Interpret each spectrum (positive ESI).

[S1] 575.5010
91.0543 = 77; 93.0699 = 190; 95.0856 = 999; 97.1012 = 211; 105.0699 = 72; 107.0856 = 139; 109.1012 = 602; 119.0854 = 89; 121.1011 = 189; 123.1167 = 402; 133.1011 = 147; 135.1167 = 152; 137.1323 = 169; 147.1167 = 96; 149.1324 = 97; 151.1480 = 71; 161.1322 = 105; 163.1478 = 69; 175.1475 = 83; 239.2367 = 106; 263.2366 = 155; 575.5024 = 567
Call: Fragments: 123.1167 C9H15+, 109.1012 C8H13+, 97.1012 C7H13+, 95.0856 C7H11+. Tentative composition C37H67O4+. Estimated probability 0.56. RT = 52.5 min

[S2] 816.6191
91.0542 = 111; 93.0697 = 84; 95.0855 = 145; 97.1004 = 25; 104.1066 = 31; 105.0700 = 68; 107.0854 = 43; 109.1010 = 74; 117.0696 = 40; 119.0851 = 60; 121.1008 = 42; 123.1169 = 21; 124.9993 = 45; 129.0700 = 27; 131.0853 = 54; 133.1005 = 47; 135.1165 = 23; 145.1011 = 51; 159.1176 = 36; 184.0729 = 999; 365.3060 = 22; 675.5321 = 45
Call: Low-mass fragments fit 109.1010 C8H13+, 105.0700 C8H9+, 95.0855 C7H11+, 93.0697 C7H9+, 91.0542 C7H7+. RT = 52.8 min

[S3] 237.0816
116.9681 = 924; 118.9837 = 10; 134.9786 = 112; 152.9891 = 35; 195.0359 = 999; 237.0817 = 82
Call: Probably not a sample metabolite as such: calcium adduct ion, CaC8H21O3S+. Estimated probability 0.93. RT = 53.1 min

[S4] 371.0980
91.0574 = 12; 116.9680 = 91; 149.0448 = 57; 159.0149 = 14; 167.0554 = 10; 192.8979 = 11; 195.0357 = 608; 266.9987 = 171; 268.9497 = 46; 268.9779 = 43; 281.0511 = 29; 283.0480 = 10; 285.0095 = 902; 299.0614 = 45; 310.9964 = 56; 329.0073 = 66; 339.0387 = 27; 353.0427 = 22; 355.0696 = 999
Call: Likely siloxane background ion. Estimated probability 0.95. RT = 53.1 min

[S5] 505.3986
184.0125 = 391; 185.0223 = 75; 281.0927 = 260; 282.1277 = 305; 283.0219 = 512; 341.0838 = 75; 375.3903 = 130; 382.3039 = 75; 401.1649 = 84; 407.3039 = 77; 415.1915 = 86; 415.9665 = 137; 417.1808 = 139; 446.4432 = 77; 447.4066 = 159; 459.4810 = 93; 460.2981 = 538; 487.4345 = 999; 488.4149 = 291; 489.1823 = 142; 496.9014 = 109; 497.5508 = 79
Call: Tentative composition C30H53N2O4+. This scan alone may not settle the call. Some main peaks are unassigned, so the spectrum may be mixed. RT = 53.4 min

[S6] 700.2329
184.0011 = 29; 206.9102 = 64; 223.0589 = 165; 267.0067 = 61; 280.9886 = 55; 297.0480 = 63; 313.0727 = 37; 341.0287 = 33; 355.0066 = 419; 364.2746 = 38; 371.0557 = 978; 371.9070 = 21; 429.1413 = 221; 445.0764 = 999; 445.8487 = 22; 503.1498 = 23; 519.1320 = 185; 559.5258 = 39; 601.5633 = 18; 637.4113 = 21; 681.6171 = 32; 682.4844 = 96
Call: Formula candidates: C33H38N3O14+ (79% of fragment height). RT = 53.5 min

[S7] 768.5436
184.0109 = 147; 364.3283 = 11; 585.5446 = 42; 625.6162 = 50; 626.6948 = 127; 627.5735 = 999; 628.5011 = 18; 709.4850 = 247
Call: Tentative composition C43H77NO8P+. What was isolated is the M+2 isotope of that ion. Estimated probability 0.74. RT = 53.5 min

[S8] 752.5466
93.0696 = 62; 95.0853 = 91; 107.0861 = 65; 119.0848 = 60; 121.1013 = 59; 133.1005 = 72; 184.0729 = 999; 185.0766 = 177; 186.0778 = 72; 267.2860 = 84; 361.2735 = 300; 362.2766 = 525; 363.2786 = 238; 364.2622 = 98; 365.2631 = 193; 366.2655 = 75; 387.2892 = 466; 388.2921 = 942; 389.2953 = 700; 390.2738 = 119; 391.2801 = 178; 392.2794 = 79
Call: Low-mass fragments fit 133.1005 C10H13+, 119.0848 C9H11+, 107.0861 C8H11+, 95.0853 C7H11+, 93.0696 C7H9+. RT = 54.4 min

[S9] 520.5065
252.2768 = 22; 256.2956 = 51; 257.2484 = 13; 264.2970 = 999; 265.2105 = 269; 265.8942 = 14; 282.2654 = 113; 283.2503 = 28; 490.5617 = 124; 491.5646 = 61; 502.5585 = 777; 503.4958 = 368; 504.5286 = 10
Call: Composition C34H66NO2+; not identified further. This scan alone may not settle the call. Some main peaks are unassigned, so the spectrum may be mixed. RT = 54.4 min

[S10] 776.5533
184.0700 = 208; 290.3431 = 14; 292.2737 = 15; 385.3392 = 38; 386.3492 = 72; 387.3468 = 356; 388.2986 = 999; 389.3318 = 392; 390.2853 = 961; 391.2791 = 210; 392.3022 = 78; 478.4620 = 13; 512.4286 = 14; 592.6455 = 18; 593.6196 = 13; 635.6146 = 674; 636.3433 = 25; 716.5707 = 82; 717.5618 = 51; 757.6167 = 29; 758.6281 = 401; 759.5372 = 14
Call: Tentative composition C45H79NO7P+. This scan alone may not settle the call. RT = 54.7 min

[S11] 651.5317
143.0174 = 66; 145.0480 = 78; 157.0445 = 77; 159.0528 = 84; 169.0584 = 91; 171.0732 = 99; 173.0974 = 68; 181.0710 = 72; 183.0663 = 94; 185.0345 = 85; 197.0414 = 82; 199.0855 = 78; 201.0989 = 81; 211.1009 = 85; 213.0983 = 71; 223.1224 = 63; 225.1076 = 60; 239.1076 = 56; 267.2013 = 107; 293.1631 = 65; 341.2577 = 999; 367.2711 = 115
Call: Composition C43H71O4+; not identified further. This scan alone may not settle the call. Some main peaks are unassigned, so the spectrum may be mixed. RT = 55.2 min

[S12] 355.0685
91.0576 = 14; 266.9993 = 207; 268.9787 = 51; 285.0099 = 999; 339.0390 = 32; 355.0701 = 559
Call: Likely siloxane background ion. Estimated probability 0.95. RT = 55.5 min

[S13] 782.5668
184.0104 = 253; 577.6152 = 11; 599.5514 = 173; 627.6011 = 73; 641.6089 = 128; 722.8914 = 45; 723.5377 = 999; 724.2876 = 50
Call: Tentative composition C44H81NO8P+. RT = 55.9 min

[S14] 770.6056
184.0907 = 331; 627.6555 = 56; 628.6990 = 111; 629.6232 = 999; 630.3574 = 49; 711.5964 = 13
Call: A weak lead: PC O-36:3, C44H85NO7P, [M]+. Estimated probability 0.57. RT = 56.4 min

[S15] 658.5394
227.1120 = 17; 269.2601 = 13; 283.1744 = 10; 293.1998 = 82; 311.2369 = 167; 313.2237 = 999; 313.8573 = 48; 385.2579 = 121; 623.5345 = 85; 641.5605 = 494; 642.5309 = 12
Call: Composition C41H72NO5+; not identified further. This scan alone may not settle the call. Estimated probability 0.98. RT = 56.9 min

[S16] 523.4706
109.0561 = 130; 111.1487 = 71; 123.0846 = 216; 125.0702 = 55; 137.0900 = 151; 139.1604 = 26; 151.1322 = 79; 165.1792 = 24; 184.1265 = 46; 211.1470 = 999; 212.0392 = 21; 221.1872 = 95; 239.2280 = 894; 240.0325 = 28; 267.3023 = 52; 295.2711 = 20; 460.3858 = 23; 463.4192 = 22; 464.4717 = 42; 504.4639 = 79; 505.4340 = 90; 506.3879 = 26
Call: Composition C33H63O4+; not identified further. This scan alone may not settle the call. RT = 57.1 min

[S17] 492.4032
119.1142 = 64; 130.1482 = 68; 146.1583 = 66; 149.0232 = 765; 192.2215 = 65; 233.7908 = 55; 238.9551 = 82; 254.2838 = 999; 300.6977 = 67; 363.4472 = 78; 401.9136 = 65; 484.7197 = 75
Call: Fragments: 254.2838 C17H36N+, 149.0232 C8H5O3+. Tentative composition C30H54NO4+. Estimated probability 0.76. RT = 57.2 min

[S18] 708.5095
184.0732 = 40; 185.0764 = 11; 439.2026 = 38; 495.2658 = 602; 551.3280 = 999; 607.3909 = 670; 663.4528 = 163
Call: Formula candidates: C44H71NO4P+ (97% of fragment height). Losses from the precursor: C2H7N to 663.4528. RT = 57.4 min

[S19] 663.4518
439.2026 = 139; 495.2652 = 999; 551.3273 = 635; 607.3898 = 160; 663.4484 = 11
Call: Fragment formulas: 607.3898 C38H56O4P+, 551.3273 C34H48O4P+, 495.2652 C30H40O4P+, 439.2026 C26H32O4P+. [M+H]+ of C42H63O4P, probably Tris(2,4-di-tert-butylphenyl)phosphate, CC(C)(C)c1ccc(OP(=O)(Oc2ccc(C(C)(C)C)cc2C(C)(C)C)Oc2ccc(C(C)(C)C)cc2C(C)(C)C)c(C(C)(C)C)c1. Class: Organic phosphoric acids and derivatives. Estimated probability 0.80. RT = 57.4 min.
Structure candidates for C42H63O4P [M+H]+, most likely first: Tris(2,4-di-tert-butylphenyl)phosphate, CC(C)(C)c1ccc(OP(=O)(Oc2ccc(C(C)(C)C)cc2C(C)(C)C)Oc2ccc(C(C)(C)C)cc2C(C)(C)C)c(C(C)(C)C)c1: 80% | tris(3,5-ditert-butylphenyl) phosphate, CC(C)(C)c1cc(OP(=O)(Oc2cc(C(C)(C)C)cc(C(C)(C)C)c2)Oc2cc(C(C)(C)C)cc(C(C)(C)C)c2)cc(C(C)(C)C)c1: 4% | something else: 16%

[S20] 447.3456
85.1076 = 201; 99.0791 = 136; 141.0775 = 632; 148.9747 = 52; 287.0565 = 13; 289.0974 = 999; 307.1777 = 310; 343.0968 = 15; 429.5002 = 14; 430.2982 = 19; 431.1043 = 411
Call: Tentative composition C28H47O4+. Some main peaks are unassigned, so the spectrum may be mixed. RT = 57.4 min

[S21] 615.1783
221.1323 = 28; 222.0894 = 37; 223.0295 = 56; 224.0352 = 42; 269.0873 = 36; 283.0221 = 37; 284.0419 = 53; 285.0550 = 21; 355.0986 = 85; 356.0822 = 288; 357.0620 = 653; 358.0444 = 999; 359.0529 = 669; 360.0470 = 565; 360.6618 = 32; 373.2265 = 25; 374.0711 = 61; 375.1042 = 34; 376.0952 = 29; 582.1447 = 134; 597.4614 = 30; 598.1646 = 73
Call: Formula candidates: C27H32N2NaO13+ (91% of fragment height). RT = 57.4 min

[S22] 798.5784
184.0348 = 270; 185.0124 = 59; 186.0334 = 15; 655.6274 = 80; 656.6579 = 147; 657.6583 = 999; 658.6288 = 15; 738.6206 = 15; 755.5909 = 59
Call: Tentative composition C45H83NO8P+. What was isolated is the M+2 isotope of that ion. RT = 57.6 min

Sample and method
Species: Mus musculus
Mass spectrometer: LTQ Orbitrap Velos Pro
Method: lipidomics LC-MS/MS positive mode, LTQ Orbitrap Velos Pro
Time: 7 days
Material: lung
Title: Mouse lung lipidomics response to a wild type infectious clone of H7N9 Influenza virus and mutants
Tags: omics, lipidomics, H7N9
MassIVE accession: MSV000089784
